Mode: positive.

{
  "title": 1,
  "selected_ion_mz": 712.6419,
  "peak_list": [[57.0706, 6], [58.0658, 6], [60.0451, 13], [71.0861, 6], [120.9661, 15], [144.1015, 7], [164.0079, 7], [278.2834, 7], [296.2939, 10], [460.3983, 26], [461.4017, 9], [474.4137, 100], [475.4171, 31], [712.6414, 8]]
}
Small ions: 71.0861 C5H11+, 60.0451 C2H6NO+, 58.0658 C3H8N+. Formula: undetermined. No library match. It comes off at 18.6 min.

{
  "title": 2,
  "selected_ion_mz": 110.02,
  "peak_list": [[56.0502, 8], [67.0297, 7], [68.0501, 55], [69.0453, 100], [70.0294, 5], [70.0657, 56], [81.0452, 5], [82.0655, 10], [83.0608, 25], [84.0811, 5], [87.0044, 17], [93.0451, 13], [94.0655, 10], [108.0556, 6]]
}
Formula: undetermined. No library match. It comes off at 18.8 min.

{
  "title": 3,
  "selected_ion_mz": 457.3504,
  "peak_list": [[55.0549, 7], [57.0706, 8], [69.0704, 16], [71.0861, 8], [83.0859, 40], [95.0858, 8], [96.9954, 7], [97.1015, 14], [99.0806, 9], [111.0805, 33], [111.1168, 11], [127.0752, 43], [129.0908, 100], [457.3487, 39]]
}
Small ions: 129.0908 C7H13O2+, 127.0752 C7H11O2+, 111.1168 C8H15+, 111.0805 C7H11O+, 99.0806 C6H11O+, 97.1015 C7H13+, 95.0858 C7H11+, 83.0859 C6H11+, 71.0861 C5H11+, 69.0704 C5H9+. Formula: undetermined. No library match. It comes off at 18.7 min.

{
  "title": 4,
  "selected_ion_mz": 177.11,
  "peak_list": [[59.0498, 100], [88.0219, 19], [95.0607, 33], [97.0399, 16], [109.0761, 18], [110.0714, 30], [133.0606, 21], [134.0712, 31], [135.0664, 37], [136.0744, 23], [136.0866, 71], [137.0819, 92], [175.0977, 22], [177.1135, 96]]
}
Small ions: 110.0714 C5H8N3+, 109.0761 C6H9N2+, 95.0607 C5H7N2+. Formula: undetermined. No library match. It comes off at 18.6 min.

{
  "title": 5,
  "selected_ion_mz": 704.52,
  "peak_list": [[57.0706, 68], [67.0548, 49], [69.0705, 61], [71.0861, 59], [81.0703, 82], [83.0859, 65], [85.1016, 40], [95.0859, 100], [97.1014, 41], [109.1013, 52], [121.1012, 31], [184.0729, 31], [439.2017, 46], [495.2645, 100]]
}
Small ions: 121.1012 C9H13+, 109.1013 C8H13+, 97.1014 C7H13+, 95.0859 C7H11+, 85.1016 C6H13+, 83.0859 C6H11+, 81.0703 C6H9+, 71.0861 C5H11+, 69.0705 C5H9+, 67.0548 C5H7+. Formula: undetermined. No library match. It comes off at 18.7 min.

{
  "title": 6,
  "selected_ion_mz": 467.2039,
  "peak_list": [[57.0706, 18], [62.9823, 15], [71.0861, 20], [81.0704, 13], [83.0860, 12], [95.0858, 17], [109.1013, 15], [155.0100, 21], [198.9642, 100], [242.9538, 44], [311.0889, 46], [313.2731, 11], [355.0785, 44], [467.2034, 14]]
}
Small ions: 109.1013 C8H13+, 95.0858 C7H11+, 83.0860 C6H11+, 81.0704 C6H9+, 71.0861 C5H11+. Formula: undetermined. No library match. It comes off at 18.6 min.

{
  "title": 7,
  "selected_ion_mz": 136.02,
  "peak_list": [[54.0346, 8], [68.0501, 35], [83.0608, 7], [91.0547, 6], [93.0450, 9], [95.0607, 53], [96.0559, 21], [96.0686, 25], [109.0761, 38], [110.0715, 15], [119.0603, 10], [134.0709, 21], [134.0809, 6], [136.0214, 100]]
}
Formula: undetermined. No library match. It comes off at 18.8 min.

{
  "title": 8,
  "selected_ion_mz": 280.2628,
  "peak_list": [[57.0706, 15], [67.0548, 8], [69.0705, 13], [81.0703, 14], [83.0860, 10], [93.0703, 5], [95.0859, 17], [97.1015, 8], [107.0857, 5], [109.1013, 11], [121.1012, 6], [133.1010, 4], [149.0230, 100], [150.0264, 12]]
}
Small ions: 121.1012 C9H13+, 109.1013 C8H13+, 107.0857 C8H11+, 97.1015 C7H13+, 95.0859 C7H11+, 93.0703 C7H9+, 83.0860 C6H11+, 81.0703 C6H9+, 69.0705 C5H9+, 67.0548 C5H7+. Formula: undetermined. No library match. It comes off at 18.6 min.

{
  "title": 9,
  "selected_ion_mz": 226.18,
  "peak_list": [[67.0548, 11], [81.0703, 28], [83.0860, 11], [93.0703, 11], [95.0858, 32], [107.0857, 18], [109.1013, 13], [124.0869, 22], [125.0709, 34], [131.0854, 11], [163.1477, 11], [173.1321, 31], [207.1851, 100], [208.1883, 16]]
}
Small ions: 109.1013 C8H13+, 107.0857 C8H11+, 95.0858 C7H11+, 93.0703 C7H9+, 83.0860 C6H11+, 81.0703 C6H9+, 67.0548 C5H7+. Formula: undetermined. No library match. It comes off at 18.7 min.

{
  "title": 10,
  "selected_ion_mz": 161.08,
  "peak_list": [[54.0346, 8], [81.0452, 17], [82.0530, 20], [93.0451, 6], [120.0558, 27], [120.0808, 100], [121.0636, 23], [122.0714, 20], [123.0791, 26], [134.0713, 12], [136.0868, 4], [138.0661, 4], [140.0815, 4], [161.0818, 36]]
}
Small ions: 122.0714 C6H8N3+, 93.0451 C5H5N2+, 81.0452 C4H5N2+. Formula: undetermined. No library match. It comes off at 18.8 min.

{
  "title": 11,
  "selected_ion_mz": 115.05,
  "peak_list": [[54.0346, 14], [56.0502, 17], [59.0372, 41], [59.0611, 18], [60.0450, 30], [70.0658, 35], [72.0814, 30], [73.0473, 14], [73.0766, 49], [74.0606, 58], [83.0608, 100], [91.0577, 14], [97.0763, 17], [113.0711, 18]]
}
Small ions: 83.0608 C4H7N2+, 60.0450 C2H6NO+, 59.0611 C2H7N2+. Formula: undetermined. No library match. It comes off at 18.7 min.

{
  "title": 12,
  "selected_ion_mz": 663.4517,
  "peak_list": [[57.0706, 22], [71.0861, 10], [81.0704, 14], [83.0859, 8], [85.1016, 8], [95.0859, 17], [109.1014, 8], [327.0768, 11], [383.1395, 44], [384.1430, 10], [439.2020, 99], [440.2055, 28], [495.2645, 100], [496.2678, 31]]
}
Small ions: 109.1014 C8H13+, 95.0859 C7H11+, 85.1016 C6H13+, 83.0859 C6H11+, 81.0704 C6H9+, 71.0861 C5H11+. Formula: undetermined. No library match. It comes off at 18.7 min.

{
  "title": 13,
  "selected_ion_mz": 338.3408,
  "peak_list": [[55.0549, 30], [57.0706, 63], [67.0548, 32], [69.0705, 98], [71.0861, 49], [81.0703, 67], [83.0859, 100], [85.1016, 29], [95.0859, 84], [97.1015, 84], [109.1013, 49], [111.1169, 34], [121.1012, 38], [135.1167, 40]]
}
Small ions: 121.1012 C9H13+, 111.1169 C8H15+, 109.1013 C8H13+, 97.1015 C7H13+, 95.0859 C7H11+, 85.1016 C6H13+, 83.0859 C6H11+, 81.0703 C6H9+, 71.0861 C5H11+, 69.0705 C5H9+, 67.0548 C5H7+. Formula: undetermined. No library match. It comes off at 18.6 min.

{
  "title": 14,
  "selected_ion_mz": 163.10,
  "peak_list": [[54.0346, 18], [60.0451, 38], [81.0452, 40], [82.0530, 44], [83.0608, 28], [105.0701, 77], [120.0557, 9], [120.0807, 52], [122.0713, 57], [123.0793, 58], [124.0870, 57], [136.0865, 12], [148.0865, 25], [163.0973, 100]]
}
The ion at 82.0530 would be the monomer if this is a proton-bound dimer. Small ions: 120.0807 C8H10N+, 105.0701 C8H9+, 83.0608 C4H7N2+, 81.0452 C4H5N2+. Formula: undetermined. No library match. It comes off at 18.5 min.

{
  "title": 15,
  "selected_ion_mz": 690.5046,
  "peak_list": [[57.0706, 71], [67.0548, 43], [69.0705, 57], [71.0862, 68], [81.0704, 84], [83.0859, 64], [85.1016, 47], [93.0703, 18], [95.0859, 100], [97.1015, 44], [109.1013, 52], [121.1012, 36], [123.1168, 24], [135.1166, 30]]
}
Small ions: 123.1168 C9H15+, 121.1012 C9H13+, 109.1013 C8H13+, 97.1015 C7H13+, 95.0859 C7H11+, 93.0703 C7H9+, 85.1016 C6H13+, 83.0859 C6H11+, 81.0704 C6H9+, 71.0862 C5H11+, 69.0705 C5H9+, 67.0548 C5H7+. Formula: undetermined. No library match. It comes off at 18.8 min.

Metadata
Source: Nostoc punctiforme
MS platform: Q Exactive
Preparation in this study: Colonies and surrounding agar extracted; analysed by UPLC-MS on a Q Exactive.
Run details: extract: colony and surrounding agar; medium: BG11 agar (with nitrogen); genotype: pks2 knockout; strain: ATCC 29133 (PCC 73102)
Title: Nostoc punctiforme ATCC 29133
MassIVE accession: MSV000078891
